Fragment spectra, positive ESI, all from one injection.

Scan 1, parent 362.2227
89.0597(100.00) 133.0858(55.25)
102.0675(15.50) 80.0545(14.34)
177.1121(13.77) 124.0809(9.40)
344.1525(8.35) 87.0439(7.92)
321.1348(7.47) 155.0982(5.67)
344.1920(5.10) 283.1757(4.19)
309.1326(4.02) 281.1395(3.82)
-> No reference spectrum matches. No formula scored well. Low-mass fragments fit 133.0858 C6H13O3+, 89.0597 C4H9O2+, 87.0439 C4H7O2+. Often a marker: 133.0858 (polyethylene glycol unit), 89.0597 (polyethylene glycol unit); isomers are possible. Observed at 5.0 min.

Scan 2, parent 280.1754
245.1382(100.00)(C12H21O5+ (loss of H2O + NH3)) 227.1276(77.34)(C12H19O4+ (loss of 2 H2O + NH3))
189.1119(45.75)(C9H17O4+ (loss of C3H9NO2)) 125.0960(33.03)(C8H13O+ (loss of C4H13NO5))
201.1119(21.02)(C10H17O4+ (loss of C2H9NO2)) 97.1011(19.43)(C7H13+ (loss of C5H13NO6))
262.0752(15.66) 234.0807(13.95)
239.1274(11.52) 113.0595(11.46)(C6H9O2+ (loss of C6H17NO4))
171.1015(10.95)(C9H15O3+ (loss of C3H11NO3)) 113.0959(10.81)(C7H13O+ (loss of C5H13NO5))
262.1083(10.31) 107.0855(8.39)(C8H11+ (loss of C4H15NO6))
-> A weak lead: MG 9:1;O2, C12H22O6, [M+NH4]+. Confidence 0.54. Observed at 5.0 min.

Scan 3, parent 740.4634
89.0597(100.00)(C4H9O2+ (*CCOCCO)) 133.0858(63.77)(C6H13O3+ (*CCOCCOCCO))
87.0442(17.27)(C4H7O2+) 177.1123(15.84)(C8H17O4+ (*CCOCCOCCOCCO))
131.0704(5.53)(C6H11O3+) 723.4316(3.00)
175.0963(2.13)
-> Likely HO-PEG16-OH, OCCOCCOCCOCCOCCOCCOCCOCCOCCOCCOCCOCCOCCOCCOCCOCCO (C32H66O17, [M+NH4]+). Likely class: Organooxygen compounds. Confidence 0.83. Observed at 5.0 min.
Ranked candidates for C32H66O17 [M+NH4]+: HO-PEG16-OH, OCCOCCOCCOCCOCCOCCOCCOCCOCCOCCOCCOCCOCCOCCOCCOCCO, p=0.83; none of these, p=0.17

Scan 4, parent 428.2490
428.2481(100.00)(precursor) 117.0545(95.46)(C5H9O3+)
393.1555(22.29) 347.1503(20.52)
375.1443(17.42) 161.0813(17.25)(C7H13O4+)
387.1428(13.40) 411.1676(13.02)
329.1394(11.46) 89.0598(11.36)(C4H9O2+)
346.1367(10.03) 283.1335(9.78)
357.1335(8.77) 125.0600(8.69)(C7H9O2+)
-> Ion C18H38NO10+, likely [M+NH4]+ of C18H34O10; structure open. A better scan would help confirm this. Confidence 0.91. Observed at 5.0 min.

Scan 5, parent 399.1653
266.2113(100.00) 248.2008(38.89)
317.1382(24.18)(C18H21O5+ (loss of CH6O4)) 363.1438(23.85)(C19H23O7+ (loss of 2 H2O))
381.2747(20.37) 335.1490(19.75)(C18H23O6+ (loss of CH2O2 + H2O))
381.1524(15.98) 299.1277(15.42)(C18H19O4+ (loss of CH8O5))
345.1324(15.37)(C19H21O6+ (loss of 3 H2O)) 271.1324(12.99)(C17H19O3+ (loss of C2H8O6))
284.2215(12.61) 289.1426(11.47)(C17H21O4+ (loss of C2H6O5))
275.1272(11.16)(C16H19O4+ (loss of C3H8O5)) 173.0960(10.95)(C12H13O+)
-> Ion C19H27O9+, likely [M+H]+ of C19H26O9; structure open. Confidence 0.84. Observed at 5.1 min.

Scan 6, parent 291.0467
243.0433(100.00)(C9H11N2O4S+ (loss of CH4S)) 130.0498(75.44)(C5H8NO3+ (loss of C5H7NOS2))
140.0162(26.44)(C6H6NOS+ (loss of C4H9NO3S)) 112.0392(18.58)(C5H6NO2+ (loss of C5H9NO2S2))
188.0196(15.44)(C7H10NOS2+ (loss of C3H5NO3)) 142.0497(10.11)(C6H8NO3+ (loss of C4H7NOS2))
84.0445(9.96)(C4H6NO+) 273.1151(8.89)
273.1497(6.96) 245.1143(6.90)
168.0111(6.85)(C7H6NO2S+ (loss of C3H9NO2S)) 109.0522(6.66)
208.0096(5.96)(C6H10NO3S2+ (loss of C4H5NO)) 142.0326(5.83)(C6H8NOS+ (loss of C4H7NO3S))
-> Ion C10H15N2O4S2+, likely [M+H]+ of C10H14N2O4S2; structure open. Likely class: Carboxylic acids and derivatives. Confidence 0.71. Observed at 5.1 min.

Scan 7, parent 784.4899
89.0597(100.00)(C4H9O2+ (*CCOCCO)) 133.0858(64.55)(C6H13O3+ (*CCOCCOCCO))
87.0442(20.26)(C4H7O2+) 177.1120(19.42)(C8H17O4+ (*CCOCCOCCOCCO))
131.0701(3.85) 468.7692(2.69)
532.4867(2.49) 175.0958(2.39)
576.2039(2.31) 644.7440(2.30)
332.9803(2.19)
-> Likely HO-PEG17-OH, OCCOCCOCCOCCOCCOCCOCCOCCOCCOCCOCCOCCOCCOCCOCCOCCOCCO (C34H70O18, [M+NH4]+). Likely class: Organooxygen compounds. Confidence 0.87. Observed at 5.1 min.
Ranked candidates for C34H70O18 [M+NH4]+: HO-PEG17-OH, OCCOCCOCCOCCOCCOCCOCCOCCOCCOCCOCCOCCOCCOCCOCCOCCOCCO, p=0.87; none of these, p=0.13

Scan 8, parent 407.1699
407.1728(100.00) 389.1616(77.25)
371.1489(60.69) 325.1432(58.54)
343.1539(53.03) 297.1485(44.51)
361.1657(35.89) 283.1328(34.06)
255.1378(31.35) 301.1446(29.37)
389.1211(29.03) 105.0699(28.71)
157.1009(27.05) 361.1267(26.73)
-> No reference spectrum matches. No formula scored well. Neutral losses: 2 H2O to 371.1489, C2H6O to 361.1267, CH2O2 + H2O to 343.1539. Low-mass fragments fit 157.1009 C12H13+, 105.0699 C8H9+. Observed at 5.1 min.

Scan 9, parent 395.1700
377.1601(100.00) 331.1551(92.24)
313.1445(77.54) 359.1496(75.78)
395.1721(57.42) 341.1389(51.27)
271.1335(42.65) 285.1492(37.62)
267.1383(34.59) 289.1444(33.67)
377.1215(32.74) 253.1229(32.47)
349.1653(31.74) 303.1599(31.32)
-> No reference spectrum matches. No formula scored well. Neutral losses: H2O to 377.1601, 2 H2O to 359.1496, CH2O2 to 349.1653, 3 H2O to 341.1389. Observed at 5.2 min.

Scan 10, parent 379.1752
379.1769(100.00)(precursor) 361.1656(84.38)
315.1590(83.84)(C19H23O4+ (loss of CH2O2 + H2O)) 343.1541(74.46)(C20H23O5+ (loss of 2 H2O))
361.1276(72.17) 297.1483(61.43)(C19H21O3+ (loss of CH6O4))
315.1224(59.72)(C18H19O5+ (loss of C2H8O2)) 333.1333(48.14)(C18H21O6+ (loss of C2H6O))
287.1277(45.02)(C17H19O4+ (loss of C3H8O3)) 269.1535(44.14)(C18H21O2+ (loss of C2H6O5))
255.1374(40.75)(C17H19O2+ (loss of C3H8O5)) 269.1174(38.45)(C17H17O3+ (loss of C3H10O4))
241.1216(36.84)(C16H17O2+ (loss of C4H10O5)) 297.1120(36.67)(C18H17O4+ (loss of C2H10O3))
-> Ion C20H27O7+, likely [M+H]+ of C20H26O7; structure open. Confidence 0.94. Observed at 5.2 min.

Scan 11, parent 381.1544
105.0698(100.00)(C8H9+) 363.1452(89.89)
317.1393(87.11) 299.1285(72.41)(C18H19O4+ (loss of CH6O4))
119.0854(69.92)(C9H11+) 345.1340(63.87)(C19H21O6+ (loss of 2 H2O))
271.1337(59.81)(C17H19O3+ (loss of C2H6O5)) 335.1504(54.05)
345.1712(50.20) 381.1515(49.12)(precursor)
289.1443(47.19) 229.1584(46.66)(C16H21O+ (loss of C3H4O7))
257.1180(45.75)(C16H17O3+ (loss of C3H8O5)) 299.1651(39.06)
-> Ion C19H25O8+, likely [M+H]+ of C19H24O8; structure open. Confidence 0.89. Observed at 5.2 min.

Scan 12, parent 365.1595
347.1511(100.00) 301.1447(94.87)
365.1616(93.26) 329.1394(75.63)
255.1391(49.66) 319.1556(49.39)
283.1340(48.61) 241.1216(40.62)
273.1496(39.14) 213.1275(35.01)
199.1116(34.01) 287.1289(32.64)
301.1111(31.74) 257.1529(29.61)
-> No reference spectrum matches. No formula scored well. Observed at 5.2 min.

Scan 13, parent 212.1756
170.1538(100.00)(C10H20NO+ (loss of CH2N2)) 212.1758(89.06)(precursor)
152.1432(30.25)(C10H18N+ (loss of CH4N2O)) 166.1225(13.51)(C10H16NO+ (loss of CH6N2))
89.0597(6.32) 180.1017(5.96)
152.1069(4.99)(C9H14NO+ (loss of C2H8N2)) 194.1164(4.70)
195.1225(4.28) 133.0858(3.16)
125.0961(2.08)
-> Best ion formula, uncertain: C11H22N3O+. Confidence 0.76. Observed at 5.3 min.

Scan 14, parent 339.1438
275.1287(100.00) 321.1348(94.92)
303.1236(72.71) 303.1599(65.72)
293.1397(60.25) 339.1452(59.96)(precursor)
257.1180(56.49)(C16H17O3+ (loss of CH6O4)) 229.1223(56.15)(C15H17O2+ (loss of C2H6O5))
321.1710(53.47) 247.1324(52.49)(C15H19O3+ (loss of C2H4O4))
215.1068(44.85)(C14H15O2+ (loss of C3H8O5)) 257.1539(44.63)
275.1646(40.87) 233.1166(39.87)(C14H17O3+ (loss of C3H6O4))
-> Ion C17H23O7+, likely [M+H]+ of C17H22O7; structure open. Confidence 0.97. Observed at 5.3 min.

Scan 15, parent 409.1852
175.0074(100.00) 139.0304(45.90)
127.0389(36.38)(C6H7O3+) 345.1331(34.99)(C19H21O6+ (loss of C2H8O2))
391.1377(31.62) 81.0336(31.10)(C5H5O+)
345.1703(28.42)(C20H25O5+ (loss of CH2O2 + H2O)) 153.0547(27.66)(C8H9O3+)
391.0560(27.56) 391.1776(27.51)
373.1655(26.32)(C21H25O6+ (loss of 2 H2O)) 327.1589(25.54)(C20H23O4+ (loss of CH6O4))
373.1273(24.69) 299.1277(24.29)(C18H19O4+ (loss of C3H10O4))
-> Ion C21H29O8+, likely [M+H]+ of C21H28O8; structure open. Confidence 0.82. Observed at 5.3 min.

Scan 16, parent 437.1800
89.0597(100.00)(C4H9O2+) 133.0858(58.30)(C6H13O3+)
419.1728(21.24) 373.1653(19.40)(C21H25O6+ (loss of CH2O2 + H2O))
401.1590(18.41)(C22H25O7+ (loss of 2 H2O)) 355.1539(17.93)(C21H23O5+ (loss of CH6O4))
177.1120(17.27)(C8H17O4+) 437.1848(16.43)(precursor)
327.1588(14.97)(C20H23O4+ (loss of C2H6O5)) 87.0441(14.42)(C4H7O2+)
80.0545(12.54) 383.1436(10.25)
359.1494(9.87)(C20H23O6+ (loss of C2H6O3)) 267.1382(9.67)(C18H19O2+ (loss of C4H10O7))
-> Best ion formula, uncertain: C22H29O9+. Confidence 0.64. Observed at 5.3 min.

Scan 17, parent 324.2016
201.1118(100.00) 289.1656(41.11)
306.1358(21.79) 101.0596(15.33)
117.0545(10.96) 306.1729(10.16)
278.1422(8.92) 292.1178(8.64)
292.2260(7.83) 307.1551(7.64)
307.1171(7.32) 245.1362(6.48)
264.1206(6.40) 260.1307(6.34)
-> Best ion formula, uncertain: C14H30NO7+. The call may need more than this one scan. Observed at 5.3 min.

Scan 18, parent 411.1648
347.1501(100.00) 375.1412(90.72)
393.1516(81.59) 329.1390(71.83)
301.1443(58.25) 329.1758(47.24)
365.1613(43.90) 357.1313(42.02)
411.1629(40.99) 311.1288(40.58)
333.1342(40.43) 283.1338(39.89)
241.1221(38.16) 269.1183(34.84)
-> Ion formula C20H27O9+; adduct and structure open. Observed at 5.3 min.

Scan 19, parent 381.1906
105.0698(100.00)(C8H9+) 119.0855(63.13)(C9H11+)
246.1852(53.91) 229.1585(43.21)(C16H21O+ (loss of C4H8O6))
109.1012(30.08)(C8H13+) 363.1438(24.56)
317.1384(22.81)(C18H21O5+ (loss of C2H8O2)) 201.1635(21.55)(C15H21+ (loss of C5H8O7))
95.0855(21.07)(C7H11+) 345.1329(18.84)
145.1010(18.03)(C11H13+) 211.1480(17.79)(C16H19+ (loss of C4H10O7))
299.1277(17.00)(C18H19O4+ (loss of C2H10O3)) 169.1009(16.43)(C13H13+)
-> Ion C20H29O7+, likely [M+H]+ of C20H28O7; structure open. Confidence 0.85. Observed at 5.3 min.

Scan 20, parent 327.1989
327.1999(100.00)(precursor) 141.0367(43.53)(C7H9OS+ (loss of C11H22O2))
309.1896(29.54) 145.1010(23.58)(C11H13+ (loss of C7H18O3S))
263.1277(23.34) 97.0107(21.58)(C5H5S+)
111.0262(19.56)(C6H7S+) 309.1341(18.92)
277.1628(18.80)(C17H25OS+ (loss of CH6O2)) 291.1225(17.60)
173.0629(17.58)(C8H13O2S+ (loss of C10H18O)) 217.1219(17.37)
131.0854(16.55)(C10H11+ (loss of C8H20O3S)) 95.0855(16.24)(C7H11+)
-> Ion formula C18H31O3S+; adduct and structure open. A better scan would help confirm this. Confidence 0.93. Observed at 5.4 min.

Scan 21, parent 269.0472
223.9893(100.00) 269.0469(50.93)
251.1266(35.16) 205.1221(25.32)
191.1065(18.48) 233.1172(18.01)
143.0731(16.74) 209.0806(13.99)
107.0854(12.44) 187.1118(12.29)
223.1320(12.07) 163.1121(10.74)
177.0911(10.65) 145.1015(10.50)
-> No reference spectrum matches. No formula scored well. Neutral losses: C2H7N to 223.9893. Low-mass fragments fit 145.1015 C11H13+, 107.0854 C8H11+. Observed at 5.4 min.

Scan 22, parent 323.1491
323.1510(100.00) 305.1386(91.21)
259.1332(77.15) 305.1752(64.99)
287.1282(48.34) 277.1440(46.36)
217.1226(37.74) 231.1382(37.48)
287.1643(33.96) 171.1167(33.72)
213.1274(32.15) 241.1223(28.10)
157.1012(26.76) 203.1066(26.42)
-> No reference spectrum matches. No formula scored well. Neutral losses: H2O to 305.1386, 2 H2O to 287.1282, CH2O2 to 277.1440, CH2O2 + H2O to 259.1332. Low-mass fragments fit 171.1167 C13H15+, 157.1012 C12H13+. Observed at 5.4 min.

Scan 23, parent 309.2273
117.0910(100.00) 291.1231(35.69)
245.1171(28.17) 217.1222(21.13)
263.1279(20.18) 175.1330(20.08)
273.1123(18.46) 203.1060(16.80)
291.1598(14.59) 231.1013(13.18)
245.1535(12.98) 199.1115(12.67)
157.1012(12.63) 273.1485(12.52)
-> Ion C15H33O6+, likely [M+H]+ of C15H32O6; structure open. Some main peaks are unassigned, so the spectrum may be mixed. Observed at 5.4 min.

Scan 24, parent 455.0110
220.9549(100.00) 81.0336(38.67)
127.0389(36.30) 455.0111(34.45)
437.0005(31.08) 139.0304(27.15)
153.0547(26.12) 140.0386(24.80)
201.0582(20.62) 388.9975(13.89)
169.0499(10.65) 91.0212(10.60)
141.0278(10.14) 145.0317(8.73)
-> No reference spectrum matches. No formula scored well. Neutral losses: H2O to 437.0005. Low-mass fragments fit 169.0499 C8H9O4+, 153.0547 C8H9O3+, 127.0389 C6H7O3+, 81.0336 C5H5O+. Observed at 5.5 min.

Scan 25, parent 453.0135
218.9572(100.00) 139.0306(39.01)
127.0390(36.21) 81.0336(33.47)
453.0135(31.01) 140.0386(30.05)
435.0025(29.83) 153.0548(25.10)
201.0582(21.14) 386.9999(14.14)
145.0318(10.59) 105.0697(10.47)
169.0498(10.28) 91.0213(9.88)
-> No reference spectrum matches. No formula scored well. Neutral losses: H2O to 435.0025. Low-mass fragments fit 169.0498 C8H9O4+, 153.0548 C8H9O3+, 127.0390 C6H7O3+, 105.0697 C8H9+, 81.0336 C5H5O+. Observed at 5.5 min.

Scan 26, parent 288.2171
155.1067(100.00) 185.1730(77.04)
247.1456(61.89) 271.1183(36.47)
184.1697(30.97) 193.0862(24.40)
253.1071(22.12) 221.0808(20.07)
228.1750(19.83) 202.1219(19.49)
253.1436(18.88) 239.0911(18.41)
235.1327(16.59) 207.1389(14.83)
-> Best ion formula, uncertain: C15H30NO4+. A better scan would help confirm this. Observed at 5.5 min.

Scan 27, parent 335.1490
335.1498(100.00)(precursor) 317.1394(78.32)
271.1332(55.03)(C17H19O3+ (loss of CH2O2 + H2O)) 289.1441(49.44)(C17H21O4+ (loss of CH2O2))
299.1285(37.57)(C18H19O4+ (loss of 2 H2O)) 243.1378(36.91)(C16H19O2+ (loss of C2H4O4))
317.1759(35.84) 229.1222(32.84)(C15H17O2+ (loss of C3H6O4))
299.1648(32.45) 157.1013(27.39)(C12H13+ (loss of C6H10O6))
225.1276(25.17)(C16H17O+ (loss of C2H6O5)) 318.1349(24.28)
271.1695(23.94) 215.1068(23.00)(C14H15O2+ (loss of C4H8O4))
-> Ion C18H23O6+, likely [M+H]+ of C18H22O6; structure open. Confidence 0.85. Observed at 5.5 min.

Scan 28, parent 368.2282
201.1119(100.00)(C10H17O4+ (loss of C6H17NO4)) 333.1945(17.61)
131.0702(17.33)(C6H11O3+) 117.0546(17.19)(C5H9O3+)
314.1760(16.46) 368.2258(13.81)(precursor)
101.0597(11.21)(C5H9O2+) 351.1437(10.14)
350.1651(10.08) 245.1368(9.77)
333.1364(7.32) 304.1598(6.85)
215.1073(6.54) 287.1280(6.27)
-> Best ion formula, uncertain: C16H34NO8+. Confidence 0.56. Observed at 5.5 min.

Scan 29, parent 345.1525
345.1519(100.00)(precursor) 273.1674(13.06)(C12H26NaO5+ (loss of C2O3))
327.1643(1.23) 109.0646(0.97)(C7H9O+)
299.1284(0.84) 107.0855(0.82)(C8H11+)
327.1244(0.81) 249.1127(0.78)(C14H17O4+ (loss of H9NaO4))
299.1626(0.76) 203.1068(0.75)(C13H15O2+ (loss of CH11NaO6))
175.1118(0.75)(C12H15O+ (loss of C2H11NaO7)) 173.0960(0.74)(C12H13O+ (loss of C2H13NaO7))
135.0803(0.71)(C9H11O+) 119.0854(0.69)(C9H11+)
-> Ion C14H26NaO8+, likely [M+Na]+ of C14H26O8; structure open. Another ion of the same compound would help confirm this. Confidence 0.84. Observed at 5.6 min.

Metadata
Source given for the study: environmental samples
Instrument: Q Exactive
Preparation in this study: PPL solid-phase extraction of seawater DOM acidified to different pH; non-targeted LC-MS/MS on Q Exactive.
Study design: Ocean dissolved organic matter (DOM) from a coastal pier was extracted on PPL sorbent at different sample pH values to optimize extraction. Duplicate extractions at pH 3 to 6 are compared, with blanks included.
Extract: PPL solid-phase extraction at pH 5
Setting: coastal pier, seawater
Material: seawater dissolved organic matter
Treatment: sample pH 5 before extraction
Title: Non-targted LC-MS/MS of SIO Pier DOM samples pH-opti
Keywords: DOM, non-targted metabolomics, San Diego, Ocean
